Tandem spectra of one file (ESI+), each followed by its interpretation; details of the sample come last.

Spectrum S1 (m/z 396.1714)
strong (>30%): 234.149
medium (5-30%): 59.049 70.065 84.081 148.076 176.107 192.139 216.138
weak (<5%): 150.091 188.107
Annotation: Small ions: 84.081 C5H10N+, 70.065 C4H8N+, 59.049 C3H7O+. Ranked ion formulas (unconfirmed): C25H22N3O2+ (score 0.31, explains 100%). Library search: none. Eluted at 280 s.

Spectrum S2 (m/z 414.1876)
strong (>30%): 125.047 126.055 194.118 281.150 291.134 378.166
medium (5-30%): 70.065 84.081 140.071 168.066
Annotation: Precursor loses 2 H2O to 378.166. Ranked ion formulas (unconfirmed): C16H33NO9P+ (score 0.59, explains 100%); C18H28N3O8+ (score 0.37, explains 100%). If right, neutral C16H32NO9P, [M+H]+. If C16H33NO9P+: main product ions: 378.166 C16H29NO7P+, 291.134 C13H24O5P+, 281.150 C12H26O5P+, 194.118 C11H16NO2+, 168.066 C8H10NO3+, 140.071 C7H10NO2+, 126.055 C6H8NO2+, 84.081 C5H10N+, 70.065 C4H8N+. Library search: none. Eluted at 266 s.

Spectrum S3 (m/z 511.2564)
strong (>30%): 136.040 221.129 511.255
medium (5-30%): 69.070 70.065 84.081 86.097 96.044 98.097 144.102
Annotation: Small ions: 98.097 C6H12N+, 86.097 C5H12N+, 84.081 C5H10N+, 70.065 C4H8N+, 69.070 C5H9+. Commonly read as 86.097 (leucine or isoleucine immonium), 84.081 (lysine or pipecolate immonium), 70.065 (proline immonium), though other structures fit. Formula: undetermined. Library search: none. Eluted at 267 s.

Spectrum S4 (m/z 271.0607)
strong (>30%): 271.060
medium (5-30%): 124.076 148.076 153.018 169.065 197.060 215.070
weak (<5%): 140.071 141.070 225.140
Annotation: Precursor loses C2H2O3 to 197.060. Small ions: 141.070 C11H9+. Formula: undetermined. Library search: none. Eluted at 260 s.

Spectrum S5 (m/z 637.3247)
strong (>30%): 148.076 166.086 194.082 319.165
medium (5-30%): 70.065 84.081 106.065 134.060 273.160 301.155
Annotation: Tentative composition C34H45N4O8+. Eluted at 279 s.
Assigned peaks: 319.165 = C17H23N2O4+; 301.155 = C17H21N2O3+; 273.160 = C16H21N2O2+; 194.082 = C10H12NO3+; 166.086 = C9H12NO2+; 148.076 = C9H10NO+; 134.060 = C8H8NO+; 106.065 = C7H8N+; 84.081 = C5H10N+; 70.065 = C4H8N+

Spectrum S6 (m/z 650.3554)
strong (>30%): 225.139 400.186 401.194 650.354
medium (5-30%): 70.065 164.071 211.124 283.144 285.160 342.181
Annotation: Tentative composition C35H48N5O7+. Eluted at 280 s.
Assigned peaks: 650.354 = C35H48N5O7+ (precursor); 342.181 = C19H24N3O3+; 285.160 = C17H21N2O2+; 283.144 = C17H19N2O2+; 225.139 = C15H17N2+; 211.124 = C14H15N2+; 164.071 = C9H10NO2+; 70.065 = C4H8N+

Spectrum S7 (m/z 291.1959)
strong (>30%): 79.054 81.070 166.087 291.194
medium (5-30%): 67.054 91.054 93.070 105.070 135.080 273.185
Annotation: Ion formula C18H27O3+; adduct and structure open. Eluted at 280 s.
Assigned peaks: 291.194 = C18H27O3+ (precursor); 273.185 = C18H25O2+ loss of H2O; 135.080 = C9H11O+; 105.070 = C8H9+; 93.070 = C7H9+; 91.054 = C7H7+; 81.070 = C6H9+; 79.054 = C6H7+; 67.054 = C5H7+

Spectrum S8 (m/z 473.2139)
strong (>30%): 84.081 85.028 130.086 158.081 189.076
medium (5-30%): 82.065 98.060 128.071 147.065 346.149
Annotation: Small ions: 85.028 C4H5O2+, 84.081 C5H10N+, 82.065 C5H8N+. Commonly read as 84.081 (lysine or pipecolate immonium), though other structures fit. Ranked ion formulas (unconfirmed): C21H33N2O10+ (score 0.10, explains 100%). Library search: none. Eluted at 270 s.

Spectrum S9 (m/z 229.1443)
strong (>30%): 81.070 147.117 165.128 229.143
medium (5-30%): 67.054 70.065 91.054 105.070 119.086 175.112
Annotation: Precursor loses 3 H2O to 175.112, CH2O2 + H2O to 165.128. Small ions: 81.070 C6H9+, 70.065 C4H8N+, 67.054 C5H7+. Commonly read as 70.065 (proline immonium), though other structures fit. Formula: undetermined. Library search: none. Eluted at 269 s.

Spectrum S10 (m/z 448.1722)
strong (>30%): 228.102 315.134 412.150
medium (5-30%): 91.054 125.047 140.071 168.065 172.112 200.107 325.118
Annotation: Tentative composition C24H27NNaO6+. This ion alone may not settle the call. Eluted at 274 s.
Assigned peaks: 325.118 = C21H18NaO2+; 315.134 = C20H20NaO2+; 228.102 = C14H14NO2+; 200.107 = C13H14NO+; 172.112 = C12H14N+; 168.065 = C8H10NO3+; 140.071 = C7H10NO2+; 91.054 = C7H7+

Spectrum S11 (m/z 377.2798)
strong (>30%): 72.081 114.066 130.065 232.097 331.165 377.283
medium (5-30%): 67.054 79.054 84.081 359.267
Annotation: Tentative composition C22H37N2O3+. This scan alone may not settle the call. Eluted at 268 s.
Assigned peaks: 377.283 = C22H37N2O3+ (precursor); 359.267 = C22H35N2O2+ loss of H2O; 130.065 = C9H8N+; 84.081 = C5H10N+; 79.054 = C6H7+; 72.081 = C4H10N+; 67.054 = C5H7+

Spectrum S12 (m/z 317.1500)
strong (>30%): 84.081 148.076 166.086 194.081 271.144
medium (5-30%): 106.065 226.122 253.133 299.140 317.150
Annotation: Likely formula C17H20N2O4 ([M+H]+, ion C17H21N2O4+). This scan alone may not settle the call. Eluted at 276 s.
Assigned peaks: 317.150 = C17H21N2O4+ (precursor); 299.140 = C17H19N2O3+ loss of H2O; 271.144 = C16H19N2O2+ loss of CH2O2; 253.133 = C16H17N2O+ loss of CH2O2 + H2O; 226.122 = C15H16NO+ loss of C2H5NO3; 194.081 = C10H12NO3+; 166.086 = C9H12NO2+; 148.076 = C9H10NO+; 106.065 = C7H8N+; 84.081 = C5H10N+
Structure candidates for C17H20N2O4 [M+H]+, most likely first: Cc1c(C=O)[nH]c(Cc2[nH]c(C=O)c(C)c2CCC(=O)O)c1C (in silico) (12%); Cc1c(C=O)[nH]c(Cc2[nH]c(C=O)c(CCC(=O)O)c2C)c1C (in silico) (3%); none of these (85%)

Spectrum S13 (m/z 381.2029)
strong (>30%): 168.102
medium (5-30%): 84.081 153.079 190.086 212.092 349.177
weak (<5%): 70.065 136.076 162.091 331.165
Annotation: Small ions: 84.081 C5H10N+. Ranked ion formulas (unconfirmed): C19H29N2O6+ (score 0.19, explains 100%). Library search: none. Eluted at 266 s.

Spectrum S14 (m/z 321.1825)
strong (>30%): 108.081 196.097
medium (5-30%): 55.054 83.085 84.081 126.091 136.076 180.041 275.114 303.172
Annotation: Tentative composition C17H25N2O4+. This ion alone may not settle the call. Eluted at 260 s.
Assigned peaks: 303.172 = C17H23N2O3+ loss of H2O; 196.097 = C10H14NO3+; 136.076 = C8H10NO+; 126.091 = C7H12NO+; 108.081 = C7H10N+; 84.081 = C5H10N+; 83.085 = C6H11+; 55.054 = C4H7+

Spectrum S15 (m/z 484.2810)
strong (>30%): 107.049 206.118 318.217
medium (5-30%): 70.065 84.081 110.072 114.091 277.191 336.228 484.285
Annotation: Tentatively CC(=O)NCCCCN(CCCNC(=O)CCc1ccc(O)cc1)C(=O)CCc1ccc(O)cc1 (C27H37N3O5, [M+H]+). Eluted at 263 s.
Assigned peaks: 484.285 = C27H38N3O5+ (precursor); 336.228 = C18H30N3O3+; 318.217 = C18H28N3O2+; 277.191 = C16H25N2O2+; 206.118 = C12H16NO2+; 114.091 = C6H12NO+; 110.072 = C5H8N3+; 107.049 = C7H7O+; 84.081 = C5H10N+; 70.065 = C4H8N+
Structure candidates for C27H37N3O5 [M+H]+, most likely first: CC(=O)NCCCCN(CCCNC(=O)CCc1ccc(O)cc1)C(=O)CCc1ccc(O)cc1 (63%); none of these (37%)

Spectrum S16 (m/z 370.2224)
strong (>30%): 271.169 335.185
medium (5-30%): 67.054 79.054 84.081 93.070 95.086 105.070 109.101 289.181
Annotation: Likely formula C19H28O6 ([M+NH4]+, ion C19H32NO6+). Eluted at 269 s.
Assigned peaks: 335.185 = C19H27O5+ loss of H2O + NH3; 289.181 = C18H25O3+ loss of CH7NO3; 271.169 = C18H23O2+ loss of CH9NO4; 109.101 = C8H13+; 105.070 = C8H9+; 95.086 = C7H11+; 93.070 = C7H9+; 79.054 = C6H7+; 67.054 = C5H7+

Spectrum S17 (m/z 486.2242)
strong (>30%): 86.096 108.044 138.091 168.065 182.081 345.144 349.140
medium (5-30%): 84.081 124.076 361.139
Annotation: Tentative composition C25H32N3O7+. Eluted at 281 s.
Assigned peaks: 361.139 = C18H21N2O6+; 349.140 = C17H21N2O6+; 345.144 = C18H21N2O5+; 182.081 = C9H12NO3+; 168.065 = C8H10NO3+; 138.091 = C8H12NO+; 124.076 = C7H10NO+; 108.044 = C6H6NO+; 86.096 = C5H12N+; 84.081 = C5H10N+

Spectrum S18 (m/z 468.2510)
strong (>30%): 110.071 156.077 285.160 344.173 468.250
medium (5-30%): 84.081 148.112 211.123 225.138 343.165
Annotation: Small ions: 148.112 C10H14N+, 84.081 C5H10N+. Commonly read as 84.081 (lysine or pipecolate immonium), though other structures fit. Ranked ion formulas (unconfirmed): C26H34N3O5+ (score 0.21, explains 100%). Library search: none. Eluted at 268 s.

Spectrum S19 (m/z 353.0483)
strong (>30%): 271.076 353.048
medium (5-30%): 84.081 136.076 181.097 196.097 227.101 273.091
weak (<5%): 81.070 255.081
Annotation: Precursor loses SO3 to 273.091. Small ions: 84.081 C5H10N+, 81.070 C6H9+. Commonly read as 84.081 (lysine or pipecolate immonium), though other structures fit. Ranked ion formulas (unconfirmed): C11H17N2O7S2+ (score 0.29, explains 100%). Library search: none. Eluted at 272 s.

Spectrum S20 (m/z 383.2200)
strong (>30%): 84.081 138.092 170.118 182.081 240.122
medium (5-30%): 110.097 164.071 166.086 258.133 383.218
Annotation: Small ions: 110.097 C7H12N+, 84.081 C5H10N+. Commonly read as 84.081 (lysine or pipecolate immonium), though other structures fit. Ranked ion formulas (unconfirmed): C19H31N2O6+ (score 0.08, explains 100%). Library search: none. Eluted at 269 s.

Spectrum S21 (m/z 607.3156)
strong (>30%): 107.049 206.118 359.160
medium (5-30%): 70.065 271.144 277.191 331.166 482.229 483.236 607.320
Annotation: Tentative composition C33H43N4O7+. Eluted at 277 s.
Assigned peaks: 607.320 = C33H43N4O7+ (precursor); 483.236 = C28H35O7+; 482.229 = C26H32N3O6+; 359.160 = C19H23N2O5+; 331.166 = C18H23N2O4+; 277.191 = C16H25N2O2+; 271.144 = C16H19N2O2+; 206.118 = C12H16NO2+; 107.049 = C7H7O+; 70.065 = C4H8N+

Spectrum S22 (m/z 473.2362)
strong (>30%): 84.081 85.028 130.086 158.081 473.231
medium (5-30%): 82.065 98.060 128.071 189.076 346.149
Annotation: Tentative composition C22H37N2O7S+. This scan alone may not settle the call. Eluted at 270 s.
Assigned peaks: 473.231 = C22H37N2O7S+ (precursor); 346.149 = C19H24NO3S+; 189.076 = C8H13O5+; 158.081 = C7H12NO3+; 130.086 = C6H12NO2+; 128.071 = C6H10NO2+; 98.060 = C5H8NO+; 85.028 = C4H5O2+; 84.081 = C5H10N+; 82.065 = C5H8N+

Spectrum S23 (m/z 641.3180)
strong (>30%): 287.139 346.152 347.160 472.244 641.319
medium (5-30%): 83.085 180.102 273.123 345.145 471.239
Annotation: Small ions: 83.085 C6H11+. Ranked ion formulas (unconfirmed): C33H45N4O9+ (score 0.10, explains 100%). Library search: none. Eluted at 280 s.

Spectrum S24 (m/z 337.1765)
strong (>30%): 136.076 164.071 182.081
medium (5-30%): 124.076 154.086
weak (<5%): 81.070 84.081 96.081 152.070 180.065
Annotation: Tentative composition C17H25N2O5+. This ion alone may not settle the call. Eluted at 265 s.
Assigned peaks: 182.081 = C9H12NO3+; 164.071 = C9H10NO2+; 154.086 = C8H12NO2+; 136.076 = C8H10NO+; 124.076 = C7H10NO+; 96.081 = C6H10N+

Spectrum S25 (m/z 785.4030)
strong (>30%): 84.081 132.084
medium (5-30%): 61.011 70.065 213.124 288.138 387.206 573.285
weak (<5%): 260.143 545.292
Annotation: Likely formula C38H56N8O8S ([M+H]+, ion C38H57N8O8S+). Eluted at 270 s.
Assigned peaks: 132.084 = C6H14NS+; 84.081 = C5H10N+; 70.065 = C4H8N+; 61.011 = C2H5S+
Structure candidates for C38H56N8O8S [M+H]+, most likely first: CSCCC(C(=O)NC(CCC(N)=O)C(=O)NC(C(=O)NC(Cc1c[nH]c2ccccc12)C(=O)N1CCCC1C(=O)N1CCCC1C(=O)O)C(C)C)N(C)C (in silico) (10%); none of these (90%)

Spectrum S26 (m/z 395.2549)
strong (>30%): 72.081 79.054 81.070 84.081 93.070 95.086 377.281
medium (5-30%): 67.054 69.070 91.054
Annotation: Small ions: 95.086 C7H11+, 93.070 C7H9+, 91.054 C7H7+, 84.081 C5H10N+, 81.070 C6H9+, 79.054 C6H7+, 72.081 C4H10N+, 69.070 C5H9+, 67.054 C5H7+. Commonly read as 91.054 (benzyl or tropylium), 84.081 (lysine or pipecolate immonium), though other structures fit. Formula: undetermined. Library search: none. Eluted at 273 s.

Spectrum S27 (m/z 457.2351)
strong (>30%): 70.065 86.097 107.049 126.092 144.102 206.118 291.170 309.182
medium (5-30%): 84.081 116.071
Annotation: Tentative composition C25H33N2O6+. Eluted at 262 s.
Assigned peaks: 309.182 = C16H25N2O4+; 291.170 = C16H23N2O3+; 206.118 = C12H16NO2+; 144.102 = C7H14NO2+; 126.092 = C7H12NO+; 116.071 = C5H10NO2+; 107.049 = C7H7O+; 86.097 = C5H12N+; 84.081 = C5H10N+; 70.065 = C4H8N+
Structure candidates for C25H32N2O6 [M+H]+, most likely first: O=C(O)CCCN(CCCNC(=O)CCc1ccc(O)cc1)C(=O)CCc1ccc(O)cc1 (in silico) (12%); none of these (88%)

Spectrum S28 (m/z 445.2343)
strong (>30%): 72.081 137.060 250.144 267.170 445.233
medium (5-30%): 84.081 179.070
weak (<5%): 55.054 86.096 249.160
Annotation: Tentatively JBIR-94, COc1cc(CCC(=O)NCCCCNC(=O)CCc2ccc(O)c(OC)c2)ccc1O (C24H32N2O6, [M+H]+). Class: Phenols. Eluted at 272 s.
Assigned peaks: 445.233 = C24H33N2O6+ (precursor); 267.170 = C14H23N2O3+; 250.144 = C14H20NO3+; 179.070 = C10H11O3+; 137.060 = C8H9O2+; 84.081 = C5H10N+; 72.081 = C4H10N+
Structure candidates for C24H32N2O6 [M+H]+, most likely first: JBIR-94, COc1cc(CCC(=O)NCCCCNC(=O)CCc2ccc(O)c(OC)c2)ccc1O (68%); none of these (32%)

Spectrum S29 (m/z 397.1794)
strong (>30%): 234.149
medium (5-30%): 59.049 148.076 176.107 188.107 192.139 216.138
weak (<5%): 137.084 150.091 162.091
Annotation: Tentative composition C19H29N2O5S+. Eluted at 283 s.
Assigned peaks: 234.149 = C14H20NO2+; 216.138 = C14H18NO+; 192.139 = C12H18NO+; 188.107 = C12H14NO+; 176.107 = C11H14NO+; 150.091 = C9H12NO+; 148.076 = C9H10NO+; 59.049 = C3H7O+

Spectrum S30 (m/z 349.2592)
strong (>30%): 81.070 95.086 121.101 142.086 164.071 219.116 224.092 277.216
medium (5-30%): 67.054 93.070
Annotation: Small ions: 121.101 C9H13+, 95.086 C7H11+, 93.070 C7H9+, 81.070 C6H9+, 67.054 C5H7+. Formula: undetermined. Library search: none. Eluted at 282 s.

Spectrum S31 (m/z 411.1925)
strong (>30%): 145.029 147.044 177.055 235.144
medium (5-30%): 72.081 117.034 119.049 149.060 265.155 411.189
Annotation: [M+H]+ of C23H26N2O5, probably COc1cc(C=CC(=O)NCCCCNC(=O)C=Cc2ccc(O)cc2)ccc1O. Class: Cinnamic acids and derivatives. Eluted at 278 s.
Assigned peaks: 411.189 = C23H27N2O5+ (precursor); 265.155 = C14H21N2O3+; 235.144 = C13H19N2O2+ (piece *NCCCCNC(=O)C=Cc1ccc(O)cc1); 177.055 = C10H9O3+ feruloyl acylium; 149.060 = C9H9O2+; 147.044 = C9H7O2+ coumaroyl acylium; 145.029 = C9H5O2+; 119.049 = C8H7O+ (piece *C=Cc1ccc(O)cc1); 117.034 = C8H5O+; 72.081 = C4H10N+
Structure candidates for C23H26N2O5 [M+H]+, most likely first: COc1cc(C=CC(=O)NCCCCNC(=O)C=Cc2ccc(O)cc2)ccc1O (73%); Coumaroyl feruloylputrescine, COc1cc(C=CC(=O)N(CCCCN)C(=O)C=Cc2ccc(O)cc2)ccc1O (4%); none of these (23%)

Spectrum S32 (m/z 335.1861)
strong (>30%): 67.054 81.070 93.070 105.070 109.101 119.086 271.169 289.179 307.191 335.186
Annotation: Precursor loses CO to 307.191, CH2O2 to 289.179, CH2O2 + H2O to 271.169. Small ions: 119.086 C9H11+, 109.101 C8H13+, 105.070 C8H9+, 93.070 C7H9+, 81.070 C6H9+, 67.054 C5H7+. Ranked ion formulas (unconfirmed): C20H23N4O+ (score 0.10, explains 91%). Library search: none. Eluted at 269 s.

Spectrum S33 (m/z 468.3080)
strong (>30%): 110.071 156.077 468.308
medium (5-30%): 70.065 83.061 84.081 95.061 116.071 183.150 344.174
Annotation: Tentative composition C24H42N3O6+. Class: Carboxylic acids and derivatives. Eluted at 275 s.
Assigned peaks: 468.308 = C24H42N3O6+ (precursor); 183.150 = C10H19N2O+; 156.077 = C6H10N3O2+; 116.071 = C5H10NO2+; 110.071 = C5H8N3+; 95.061 = C5H7N2+; 84.081 = C5H10N+; 83.061 = C4H7N2+; 70.065 = C4H8N+

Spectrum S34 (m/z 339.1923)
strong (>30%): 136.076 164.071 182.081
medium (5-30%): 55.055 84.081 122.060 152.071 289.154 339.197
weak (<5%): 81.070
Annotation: Tentative composition C17H27N2O5+. This ion alone may not settle the call. Eluted at 276 s.
Assigned peaks: 289.154 = C16H21N2O3+ loss of CH6O2; 182.081 = C9H12NO3+; 164.071 = C9H10NO2+; 152.071 = C8H10NO2+; 136.076 = C8H10NO+; 122.060 = C7H8NO+; 84.081 = C5H10N+; 81.070 = C6H9+; 55.055 = C4H7+

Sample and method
Organism or sample type: Mus musculus
Acquired on: Q Exactive
Strain: C57BL/6J
Method: Q Exactive
Material: feces
Dataset: Hyperglycemic Gut Antibiotic Resilience
